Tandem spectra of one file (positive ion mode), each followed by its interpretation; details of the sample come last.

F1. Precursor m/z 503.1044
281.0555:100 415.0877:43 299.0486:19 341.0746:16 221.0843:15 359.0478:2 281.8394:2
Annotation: Likely siloxane background ion. This scan alone may not settle the call. Confidence 0.93. Eluted at 55.5 min.

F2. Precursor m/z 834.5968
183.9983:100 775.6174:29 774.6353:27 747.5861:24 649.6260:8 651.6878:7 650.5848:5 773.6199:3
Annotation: Tentative composition C48H85NO8P+. This scan alone may not settle the call. Much of the strong signal is not assigned to this ion. Eluted at 54.4 min.

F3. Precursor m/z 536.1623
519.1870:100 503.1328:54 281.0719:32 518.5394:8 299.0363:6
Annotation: Likely siloxane background ion. This scan alone may not settle the call. Confidence 0.93. Eluted at 55.4 min.

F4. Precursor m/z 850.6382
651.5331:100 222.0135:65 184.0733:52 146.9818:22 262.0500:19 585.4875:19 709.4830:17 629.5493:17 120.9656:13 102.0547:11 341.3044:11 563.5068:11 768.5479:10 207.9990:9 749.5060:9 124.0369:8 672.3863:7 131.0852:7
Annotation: Small ions: 131.0852 C10H11+, 102.0547 C4H8NO2+. Formula: undetermined. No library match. Eluted at 54.3 min.

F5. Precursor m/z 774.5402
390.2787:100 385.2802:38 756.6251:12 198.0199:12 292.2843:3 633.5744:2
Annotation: Tentative composition C45H77NO7P+. Class: Glycerophospholipids. Confidence 0.87. Eluted at 55.2 min.
Peak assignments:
  390.2787 = C27H36NO+

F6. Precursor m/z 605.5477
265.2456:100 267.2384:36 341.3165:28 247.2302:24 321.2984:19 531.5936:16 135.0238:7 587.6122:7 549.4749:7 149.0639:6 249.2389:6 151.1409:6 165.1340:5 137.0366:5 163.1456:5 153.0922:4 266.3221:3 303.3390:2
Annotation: Composition C39H73O4+; not identified further. This scan alone may not settle the call. Much of the strong signal is not assigned to this ion. Eluted at 54.4 min.

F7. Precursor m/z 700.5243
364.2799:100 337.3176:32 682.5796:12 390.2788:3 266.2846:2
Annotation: Composition C39H75NO7P+; not identified further. This scan alone may not settle the call. Eluted at 55.5 min.

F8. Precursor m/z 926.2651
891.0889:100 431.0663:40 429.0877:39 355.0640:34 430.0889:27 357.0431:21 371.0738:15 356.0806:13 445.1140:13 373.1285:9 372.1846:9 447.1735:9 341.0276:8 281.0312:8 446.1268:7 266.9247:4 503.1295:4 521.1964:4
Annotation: Likely siloxane background ion. This scan alone may not settle the call. Confidence 0.93. Eluted at 54.2 min.

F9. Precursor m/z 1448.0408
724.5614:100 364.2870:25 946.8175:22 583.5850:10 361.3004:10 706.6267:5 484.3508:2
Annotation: Tentative composition C82H149N2O14P2+. This ion alone may not settle the call. Much of the strong signal is not assigned to this ion. Eluted at 55.3 min.

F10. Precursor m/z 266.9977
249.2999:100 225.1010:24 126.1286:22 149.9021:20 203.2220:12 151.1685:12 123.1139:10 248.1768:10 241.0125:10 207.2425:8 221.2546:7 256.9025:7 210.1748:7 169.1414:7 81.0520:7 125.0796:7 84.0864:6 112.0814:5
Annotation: Likely inorganic or metal-containing ion. This scan alone may not settle the call. Confidence 0.78. Eluted at 55.6 min.

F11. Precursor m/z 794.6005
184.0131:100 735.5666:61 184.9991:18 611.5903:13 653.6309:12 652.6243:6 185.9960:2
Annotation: Tentative composition C46H85NO7P+. This scan alone may not settle the call. Confidence 0.59. Eluted at 54.2 min.
Peak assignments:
  184.9991 = C7H6O4P+
  652.6243 = C41H82NO4+ (C5H3O3P lost)
  735.5666 = C44H80O6P+ (C2H5NO lost)

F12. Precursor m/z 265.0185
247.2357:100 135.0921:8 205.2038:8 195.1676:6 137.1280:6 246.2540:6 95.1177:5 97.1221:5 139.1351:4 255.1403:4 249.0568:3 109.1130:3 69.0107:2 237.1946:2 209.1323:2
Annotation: Likely inorganic or metal-containing ion. This scan alone may not settle the call. Confidence 0.78. Eluted at 55.6 min.

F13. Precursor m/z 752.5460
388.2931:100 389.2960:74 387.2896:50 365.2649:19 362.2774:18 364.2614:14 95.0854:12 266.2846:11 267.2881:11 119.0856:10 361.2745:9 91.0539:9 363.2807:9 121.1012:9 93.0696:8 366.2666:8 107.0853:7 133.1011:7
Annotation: Small ions: 133.1011 C10H13+, 121.1012 C9H13+, 119.0856 C9H11+, 107.0853 C8H11+, 95.0854 C7H11+, 93.0696 C7H9+, 91.0539 C7H7+. Formula: undetermined. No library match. Eluted at 55.5 min.

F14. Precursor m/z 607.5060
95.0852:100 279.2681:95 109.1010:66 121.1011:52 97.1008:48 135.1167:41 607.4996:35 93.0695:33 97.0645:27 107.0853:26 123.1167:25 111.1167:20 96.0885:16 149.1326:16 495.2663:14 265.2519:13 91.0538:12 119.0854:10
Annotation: Tentative composition C41H67O3+. Eluted at 54.6 min.
Peak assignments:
  91.0538 = C7H7+
  93.0695 = C7H9+
  95.0852 = C7H11+
  97.0645 = C6H9O+
  97.1008 = C7H13+
  107.0853 = C8H11+
  109.1010 = C8H13+
  111.1167 = C8H15+
  119.0854 = C9H11+
  121.1011 = C9H13+
  123.1167 = C9H15+
  135.1167 = C10H15+
  149.1326 = C11H17+
  265.2519 = C18H33O+
  279.2681 = C19H35O+

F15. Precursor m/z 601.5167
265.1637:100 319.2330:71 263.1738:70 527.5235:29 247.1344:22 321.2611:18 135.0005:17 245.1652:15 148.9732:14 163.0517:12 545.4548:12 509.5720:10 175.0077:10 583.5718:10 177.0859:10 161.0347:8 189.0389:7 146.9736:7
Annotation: Tentative composition C39H69O4+. This scan alone may not settle the call. Much of the strong signal is not assigned to this ion. Eluted at 54.3 min.

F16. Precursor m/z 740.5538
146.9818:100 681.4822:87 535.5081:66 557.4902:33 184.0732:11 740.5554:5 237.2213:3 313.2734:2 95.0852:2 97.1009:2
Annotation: Tentatively the lipid PC O-32:1 (C40H80NO7P, [M+Na]+). Confidence 0.55. Eluted at 54.6 min.
Peak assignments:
  146.9818 = C2H5NaO4P+
  557.4902 = C35H66NaO3+ (C5H14NO4P lost)
  681.4822 = C37H71NaO7P+ (C3H9N lost)
  740.5554 = precursor

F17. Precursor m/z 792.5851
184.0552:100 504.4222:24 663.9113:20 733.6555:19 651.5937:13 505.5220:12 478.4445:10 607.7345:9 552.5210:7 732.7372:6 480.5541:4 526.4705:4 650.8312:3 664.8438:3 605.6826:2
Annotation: Tentative composition C46H83NO7P+. This scan alone may not settle the call. Much of the strong signal is not assigned to this ion. Eluted at 55.1 min.

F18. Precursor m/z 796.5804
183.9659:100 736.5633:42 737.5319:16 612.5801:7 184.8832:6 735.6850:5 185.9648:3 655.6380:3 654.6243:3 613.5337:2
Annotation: Tentative composition C45H83NO8P+. This scan alone may not settle the call. Eluted at 54.4 min.

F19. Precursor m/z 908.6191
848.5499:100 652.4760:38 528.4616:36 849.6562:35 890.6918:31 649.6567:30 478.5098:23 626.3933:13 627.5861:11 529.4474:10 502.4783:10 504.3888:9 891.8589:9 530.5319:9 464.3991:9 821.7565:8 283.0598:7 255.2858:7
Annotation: Tentative composition C47H91NO13P+. This ion alone may not settle the call. Eluted at 54.3 min.

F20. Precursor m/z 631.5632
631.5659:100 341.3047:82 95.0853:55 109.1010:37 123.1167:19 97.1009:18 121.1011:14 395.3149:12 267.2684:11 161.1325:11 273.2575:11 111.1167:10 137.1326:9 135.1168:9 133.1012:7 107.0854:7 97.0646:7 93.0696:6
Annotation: Likely formula C41H76O5 ([M+H-H2O]+, ion C41H75O4+). Class: Glycerolipids. Confidence 0.91. Eluted at 54.2 min.
Peak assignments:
  93.0696 = C7H9+
  95.0853 = C7H11+
  97.0646 = C6H9O+
  97.1009 = C7H13+
  107.0854 = C8H11+
  109.1010 = C8H13+
  111.1167 = C8H15+
  121.1011 = C9H13+
  123.1167 = C9H15+
  133.1012 = C10H13+
  135.1168 = C10H15+
  137.1326 = C10H17+
  161.1325 = C12H17+
  267.2684 = C18H35O+
  273.2575 = C20H33+
  341.3047 = C21H41O3+
  395.3149 = C24H43O4+
  631.5659 = precursor

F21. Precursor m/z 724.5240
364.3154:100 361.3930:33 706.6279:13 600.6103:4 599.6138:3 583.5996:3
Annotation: Composition C41H75NO7P+; not identified further. This scan alone may not settle the call. Eluted at 55.2 min.

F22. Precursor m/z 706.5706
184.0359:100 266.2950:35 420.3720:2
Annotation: Tentatively the lipid PC O-31:0 (C39H80NO7P, [M+H]+). This scan alone may not settle the call. Confidence 0.66. Eluted at 55.2 min.
Peak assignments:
  184.0359 = C4H11NO5P+

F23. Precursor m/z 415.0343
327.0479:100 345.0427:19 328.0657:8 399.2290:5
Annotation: Likely inorganic or metal-containing ion. This scan alone may not settle the call. Confidence 0.78. Eluted at 55.5 min.

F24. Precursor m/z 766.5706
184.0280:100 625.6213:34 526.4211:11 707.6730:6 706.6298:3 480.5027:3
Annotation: Tentatively the lipid PC 36:3 (C44H82NO8P, [M+H-H2O]+). This scan alone may not settle the call. Confidence 0.67. Eluted at 54.7 min.
Peak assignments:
  184.0280 = C8H9O3P+•
  526.4211 = C27H61NO6P+

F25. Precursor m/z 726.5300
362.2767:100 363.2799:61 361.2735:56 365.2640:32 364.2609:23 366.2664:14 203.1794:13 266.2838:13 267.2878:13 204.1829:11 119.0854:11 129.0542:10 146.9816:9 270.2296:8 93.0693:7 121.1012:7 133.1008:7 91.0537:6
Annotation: Small ions: 133.1008 C10H13+, 121.1012 C9H13+, 119.0854 C9H11+, 93.0693 C7H9+, 91.0537 C7H7+. Formula: undetermined. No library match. Eluted at 55.2 min.

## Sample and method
Source: Homo sapiens
MS platform: LTQ Orbitrap Velos
Treatment: mock infection
Method: lipidomics, positive mode
Material: Calu-3 2B4 cells
Time: 3 hours
Project: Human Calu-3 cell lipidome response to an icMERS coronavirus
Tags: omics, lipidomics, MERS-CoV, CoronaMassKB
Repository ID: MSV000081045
